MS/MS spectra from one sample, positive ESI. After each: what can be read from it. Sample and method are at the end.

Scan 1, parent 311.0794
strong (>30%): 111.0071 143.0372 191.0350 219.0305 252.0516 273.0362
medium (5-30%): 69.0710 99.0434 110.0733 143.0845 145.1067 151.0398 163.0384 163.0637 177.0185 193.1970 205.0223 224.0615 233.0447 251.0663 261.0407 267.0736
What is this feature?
Fragments with one fitting formula: 111.0071 C5H3O3+. Retention time: 5.8 min.

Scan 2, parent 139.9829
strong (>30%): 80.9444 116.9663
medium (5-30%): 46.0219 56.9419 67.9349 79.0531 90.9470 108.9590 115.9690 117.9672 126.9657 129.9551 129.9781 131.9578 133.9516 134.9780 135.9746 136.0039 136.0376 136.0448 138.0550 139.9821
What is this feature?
Reads as inorganic or metal-containing ion. Retention time: 5.8 min.

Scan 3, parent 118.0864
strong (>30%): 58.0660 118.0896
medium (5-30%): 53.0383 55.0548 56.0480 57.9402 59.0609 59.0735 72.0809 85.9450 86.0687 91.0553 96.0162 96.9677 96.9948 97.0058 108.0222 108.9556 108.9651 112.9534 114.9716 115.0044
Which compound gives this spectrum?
Mass differences fit CH2O2 to 72.0809, C2H4O2 to 58.0660. Fragments with one fitting formula: 72.0809 C4H10N+, 59.0609 C2H7N2+, 58.0660 C3H8N+, 55.0548 C4H7+. Candidate ion formulas, none certain: C5H12NO2+, score 0.26. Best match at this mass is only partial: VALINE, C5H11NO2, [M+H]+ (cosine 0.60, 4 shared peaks). Retention time: 5.8 min.

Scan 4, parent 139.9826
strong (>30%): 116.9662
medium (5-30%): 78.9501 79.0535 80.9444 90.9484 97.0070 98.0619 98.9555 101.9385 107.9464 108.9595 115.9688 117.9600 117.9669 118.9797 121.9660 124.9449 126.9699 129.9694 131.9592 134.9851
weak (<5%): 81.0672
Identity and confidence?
Reads as inorganic or metal-containing ion. Retention time: 5.8 min.

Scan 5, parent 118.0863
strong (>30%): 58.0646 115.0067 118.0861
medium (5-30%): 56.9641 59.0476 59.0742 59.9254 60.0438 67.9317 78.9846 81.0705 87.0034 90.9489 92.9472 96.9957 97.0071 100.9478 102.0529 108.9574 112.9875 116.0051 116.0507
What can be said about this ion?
Tentative composition C5H12NO2+. Retention time: 5.8 min.

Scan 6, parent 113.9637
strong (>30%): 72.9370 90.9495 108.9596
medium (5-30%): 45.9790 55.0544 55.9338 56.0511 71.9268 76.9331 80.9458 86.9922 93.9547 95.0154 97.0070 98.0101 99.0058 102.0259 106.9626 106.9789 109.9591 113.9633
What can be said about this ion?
Reads as inorganic or metal-containing ion. Retention time: 5.7 min.

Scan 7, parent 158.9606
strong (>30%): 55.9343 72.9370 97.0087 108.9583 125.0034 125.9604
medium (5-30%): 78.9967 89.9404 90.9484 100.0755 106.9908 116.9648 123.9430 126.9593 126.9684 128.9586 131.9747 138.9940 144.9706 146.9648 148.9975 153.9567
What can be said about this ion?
Reads as inorganic or metal-containing ion. Retention time: 5.7 min.

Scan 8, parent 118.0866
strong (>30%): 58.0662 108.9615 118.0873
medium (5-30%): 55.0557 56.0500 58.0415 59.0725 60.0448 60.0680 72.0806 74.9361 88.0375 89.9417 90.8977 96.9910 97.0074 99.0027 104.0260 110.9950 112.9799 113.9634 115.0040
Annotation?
Tentative composition C5H12NO2+. Retention time: 6.0 min.

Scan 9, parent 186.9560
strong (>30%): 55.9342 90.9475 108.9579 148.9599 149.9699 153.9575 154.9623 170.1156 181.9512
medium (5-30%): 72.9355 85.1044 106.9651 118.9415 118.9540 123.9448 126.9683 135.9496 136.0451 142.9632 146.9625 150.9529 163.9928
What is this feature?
Reads as inorganic or metal-containing ion. Retention time: 5.9 min.

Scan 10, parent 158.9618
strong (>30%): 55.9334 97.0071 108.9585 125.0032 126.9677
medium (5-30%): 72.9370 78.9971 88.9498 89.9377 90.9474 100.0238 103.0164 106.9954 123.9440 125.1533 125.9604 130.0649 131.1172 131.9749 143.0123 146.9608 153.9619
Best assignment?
Reads as inorganic or metal-containing ion. Retention time: 6.0 min.

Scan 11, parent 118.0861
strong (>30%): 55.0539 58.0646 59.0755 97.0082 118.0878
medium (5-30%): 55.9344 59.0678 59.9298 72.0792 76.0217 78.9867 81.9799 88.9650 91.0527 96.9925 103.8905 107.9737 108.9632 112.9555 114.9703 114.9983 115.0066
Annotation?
Mass differences fit C2H4O2 to 58.0646. Fragments with one fitting formula: 58.0646 C3H8N+, 55.0539 C4H7+. Retention time: 6.0 min.

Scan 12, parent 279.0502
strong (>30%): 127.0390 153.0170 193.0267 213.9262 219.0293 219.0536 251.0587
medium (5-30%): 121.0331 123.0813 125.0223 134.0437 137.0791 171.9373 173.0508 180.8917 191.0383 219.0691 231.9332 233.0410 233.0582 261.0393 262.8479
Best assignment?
Tentative composition C13H11O7+. Some main peaks are unassigned, so the spectrum may be mixed. Retention time: 5.9 min.

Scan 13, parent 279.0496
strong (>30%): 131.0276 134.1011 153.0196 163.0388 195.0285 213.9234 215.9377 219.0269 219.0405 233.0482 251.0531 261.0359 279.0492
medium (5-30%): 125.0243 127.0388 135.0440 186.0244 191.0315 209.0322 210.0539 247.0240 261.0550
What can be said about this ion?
Tentative composition C13H11O7+. Retention time: 5.9 min.

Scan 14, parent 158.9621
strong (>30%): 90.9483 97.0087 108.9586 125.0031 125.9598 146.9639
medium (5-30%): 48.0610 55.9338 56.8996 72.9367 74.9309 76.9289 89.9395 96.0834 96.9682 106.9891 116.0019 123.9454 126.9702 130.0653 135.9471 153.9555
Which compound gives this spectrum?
Reads as inorganic or metal-containing ion. Retention time: 5.9 min.

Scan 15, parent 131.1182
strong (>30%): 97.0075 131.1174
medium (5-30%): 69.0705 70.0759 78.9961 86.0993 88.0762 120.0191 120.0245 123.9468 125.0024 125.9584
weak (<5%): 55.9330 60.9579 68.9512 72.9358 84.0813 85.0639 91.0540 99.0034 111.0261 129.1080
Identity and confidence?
Tentative composition C6H15N2O+. A better scan would help confirm this. Some main peaks are unassigned, so the spectrum may be mixed. Retention time: 5.8 min.

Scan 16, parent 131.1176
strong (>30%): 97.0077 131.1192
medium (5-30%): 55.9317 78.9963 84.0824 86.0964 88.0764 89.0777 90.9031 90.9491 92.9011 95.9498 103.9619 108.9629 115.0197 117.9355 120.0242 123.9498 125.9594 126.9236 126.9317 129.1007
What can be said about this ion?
Tentative composition C6H15N2O+. Some main peaks are unassigned, so the spectrum may be mixed. Retention time: 5.7 min.

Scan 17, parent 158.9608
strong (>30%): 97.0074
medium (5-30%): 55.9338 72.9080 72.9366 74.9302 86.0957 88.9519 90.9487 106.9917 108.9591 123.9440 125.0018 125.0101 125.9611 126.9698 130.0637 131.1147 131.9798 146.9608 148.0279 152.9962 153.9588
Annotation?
Reads as inorganic or metal-containing ion. Retention time: 5.9 min.

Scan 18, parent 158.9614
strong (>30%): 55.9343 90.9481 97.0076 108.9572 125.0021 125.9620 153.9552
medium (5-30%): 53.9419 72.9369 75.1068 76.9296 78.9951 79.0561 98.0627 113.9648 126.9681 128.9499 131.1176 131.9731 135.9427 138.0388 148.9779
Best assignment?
Reads as inorganic or metal-containing ion. Retention time: 5.9 min.

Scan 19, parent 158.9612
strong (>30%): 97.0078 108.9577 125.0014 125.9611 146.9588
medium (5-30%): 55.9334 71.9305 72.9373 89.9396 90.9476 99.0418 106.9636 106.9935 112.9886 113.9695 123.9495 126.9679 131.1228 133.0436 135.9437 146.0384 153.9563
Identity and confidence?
Reads as inorganic or metal-containing ion. Retention time: 5.7 min.

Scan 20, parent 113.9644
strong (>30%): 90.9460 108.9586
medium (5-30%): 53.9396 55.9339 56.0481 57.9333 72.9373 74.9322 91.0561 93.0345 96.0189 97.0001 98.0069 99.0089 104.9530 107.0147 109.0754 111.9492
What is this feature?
Reads as inorganic or metal-containing ion. Retention time: 5.8 min.

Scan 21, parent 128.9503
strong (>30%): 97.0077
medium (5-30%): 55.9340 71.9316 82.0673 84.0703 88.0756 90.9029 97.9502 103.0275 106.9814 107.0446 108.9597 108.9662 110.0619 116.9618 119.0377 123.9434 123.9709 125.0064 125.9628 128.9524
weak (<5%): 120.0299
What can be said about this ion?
Tentative composition C2H3Cl2O2+. Some main peaks are unassigned, so the spectrum may be mixed. Retention time: 5.7 min.

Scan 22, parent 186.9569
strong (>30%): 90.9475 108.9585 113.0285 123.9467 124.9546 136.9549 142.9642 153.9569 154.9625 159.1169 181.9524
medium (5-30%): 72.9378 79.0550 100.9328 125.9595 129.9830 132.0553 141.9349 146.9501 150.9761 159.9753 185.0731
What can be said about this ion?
Reads as inorganic or metal-containing ion. Retention time: 5.7 min.

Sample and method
Organism: Dictyotales
Instrument: UHPLC-ESI-MS qTof
Preparation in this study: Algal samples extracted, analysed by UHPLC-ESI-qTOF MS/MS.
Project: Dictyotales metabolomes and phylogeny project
